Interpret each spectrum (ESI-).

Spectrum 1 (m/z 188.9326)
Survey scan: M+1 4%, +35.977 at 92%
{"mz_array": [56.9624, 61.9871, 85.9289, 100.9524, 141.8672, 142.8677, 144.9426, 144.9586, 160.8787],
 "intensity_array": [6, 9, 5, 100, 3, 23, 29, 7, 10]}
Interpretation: Likely inorganic or metal-containing ion. (p = 0.80). Eluted at 4 s. Energy setting: 30.

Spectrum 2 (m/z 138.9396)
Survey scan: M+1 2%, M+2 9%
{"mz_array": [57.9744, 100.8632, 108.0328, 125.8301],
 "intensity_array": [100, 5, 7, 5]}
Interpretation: Likely inorganic or metal-containing ion. (p = 0.65). Eluted at 64 s. Energy setting: 30.

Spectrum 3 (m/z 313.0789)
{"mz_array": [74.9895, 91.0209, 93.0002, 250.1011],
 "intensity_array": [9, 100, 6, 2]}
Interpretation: Formula candidates: C14H18ClN2O2S- (93% of fragment height); C11H21O6S2- (85% of fragment height). Eluted at 53 s. Energy setting: 30.

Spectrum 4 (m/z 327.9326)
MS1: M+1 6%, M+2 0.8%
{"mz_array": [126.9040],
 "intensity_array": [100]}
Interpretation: Likely inorganic or metal-containing ion. (p = 0.65). Eluted at 73 s. Energy setting: 30.

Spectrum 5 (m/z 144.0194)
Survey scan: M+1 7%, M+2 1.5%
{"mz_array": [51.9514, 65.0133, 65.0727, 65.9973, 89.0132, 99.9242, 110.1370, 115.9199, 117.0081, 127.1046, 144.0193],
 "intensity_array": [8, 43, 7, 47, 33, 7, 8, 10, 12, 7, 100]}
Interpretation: C7H2N3O-; most likely C7H3N3O as [M-H]-. No structure assigned. (p = 0.78). Eluted at 47 s. Energy setting: 30.
Assigned peaks: 65.9973 = C3NO-; 144.0193 = C7H2N3O- (precursor)

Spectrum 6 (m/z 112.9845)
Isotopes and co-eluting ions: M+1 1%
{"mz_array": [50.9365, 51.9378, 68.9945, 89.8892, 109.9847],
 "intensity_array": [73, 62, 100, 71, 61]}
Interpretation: Likely inorganic or metal-containing ion. (p = 0.65). Eluted at 58 s. Energy setting: 30.

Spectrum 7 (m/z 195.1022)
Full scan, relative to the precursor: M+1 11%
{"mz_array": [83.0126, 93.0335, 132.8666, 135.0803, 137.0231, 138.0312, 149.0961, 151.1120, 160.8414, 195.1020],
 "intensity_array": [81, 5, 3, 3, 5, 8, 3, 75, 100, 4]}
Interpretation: Best ion formula, uncertain: C11H15O3-. (p = 0.60). Eluted at 61 s. Energy setting: 30.
Assigned peaks: 83.0126 = C4H3O2-; 93.0335 = C6H5O-; 137.0231 = C7H5O3-; 151.1120 = C10H15O-; 195.1020 = C11H15O3- (precursor)

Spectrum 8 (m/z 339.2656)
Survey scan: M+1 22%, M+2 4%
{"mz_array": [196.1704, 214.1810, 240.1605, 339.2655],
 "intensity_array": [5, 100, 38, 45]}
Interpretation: Likely CUDA (internal standard), O=C(O)CCCCCCCCCCCNC(=O)NC1CCCCC1 or a close isomer (C19H36N2O3, [M-H]-). (p = 0.75). Eluted at 66 s. Energy setting: 30.
Assigned peaks: 196.1704 = C12H22NO-; 214.1810 = C12H24NO2-; 339.2655 = C19H35N2O3- (precursor)
Structure candidates for C19H36N2O3 [M-H]-, most likely first: CUDA (internal standard), O=C(O)CCCCCCCCCCCNC(=O)NC1CCCCC1 (0.75); none of these (0.25)

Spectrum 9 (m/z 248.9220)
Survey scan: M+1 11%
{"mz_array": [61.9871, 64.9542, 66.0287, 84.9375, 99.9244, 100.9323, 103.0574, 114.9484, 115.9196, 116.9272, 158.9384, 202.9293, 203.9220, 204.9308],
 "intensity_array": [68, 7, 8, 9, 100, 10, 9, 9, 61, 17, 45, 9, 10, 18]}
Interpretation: Likely inorganic or metal-containing ion. (p = 0.80). Eluted at 31 s. Energy setting: 30.

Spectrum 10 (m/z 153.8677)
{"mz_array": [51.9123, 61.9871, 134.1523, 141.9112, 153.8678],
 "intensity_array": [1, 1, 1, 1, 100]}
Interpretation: Likely inorganic or metal-containing ion. (p = 0.65). Eluted at 33 s. Energy setting: 30.

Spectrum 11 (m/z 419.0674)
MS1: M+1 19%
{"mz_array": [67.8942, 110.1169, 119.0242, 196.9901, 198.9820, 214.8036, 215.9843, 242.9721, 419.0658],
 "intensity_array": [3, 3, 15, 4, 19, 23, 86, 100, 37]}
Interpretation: Likely inorganic or metal-containing ion. (p = 0.80). Eluted at 72 s. Energy setting: 30.

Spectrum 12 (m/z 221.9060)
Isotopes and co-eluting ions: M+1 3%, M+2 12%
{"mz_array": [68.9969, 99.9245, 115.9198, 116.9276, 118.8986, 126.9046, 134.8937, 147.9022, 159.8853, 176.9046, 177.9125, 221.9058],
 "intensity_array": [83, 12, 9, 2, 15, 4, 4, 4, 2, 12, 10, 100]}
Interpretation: Likely inorganic or metal-containing ion. (p = 0.80). Eluted at 52 s. Energy setting: 30.

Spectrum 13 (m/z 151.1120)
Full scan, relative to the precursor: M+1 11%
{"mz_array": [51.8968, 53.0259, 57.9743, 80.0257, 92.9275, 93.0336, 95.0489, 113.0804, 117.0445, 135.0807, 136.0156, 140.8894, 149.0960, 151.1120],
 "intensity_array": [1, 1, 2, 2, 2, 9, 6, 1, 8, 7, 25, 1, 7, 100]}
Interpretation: Best ion formula, uncertain: C10H15O-. Eluted at 61 s. Energy setting: 30.

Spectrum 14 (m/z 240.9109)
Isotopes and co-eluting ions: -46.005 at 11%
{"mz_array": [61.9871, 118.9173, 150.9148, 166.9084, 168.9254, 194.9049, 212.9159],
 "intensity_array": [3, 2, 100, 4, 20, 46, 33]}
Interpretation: Likely inorganic or metal-containing ion. (p = 0.80). Eluted at 4 s. Energy setting: 30.

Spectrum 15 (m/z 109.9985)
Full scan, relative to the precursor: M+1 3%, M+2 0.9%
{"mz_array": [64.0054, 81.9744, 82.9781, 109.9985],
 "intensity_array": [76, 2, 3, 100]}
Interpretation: C3N3O2-; most likely C3HN3O2 as [M-H]-. No structure assigned. Eluted at 46 s. Energy setting: 30.

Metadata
Organism or sample type: Arabidopsis thaliana
MS platform: Thermo Q Exactive HF hybrid Orbitrap
Preparation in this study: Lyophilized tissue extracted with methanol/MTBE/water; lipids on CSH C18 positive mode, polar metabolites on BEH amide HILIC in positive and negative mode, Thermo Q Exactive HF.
Material: plant tissue
Method: HILIC amide, negative mode
Dataset: Arabidopsis Nit1 knockout metabolomics
Repository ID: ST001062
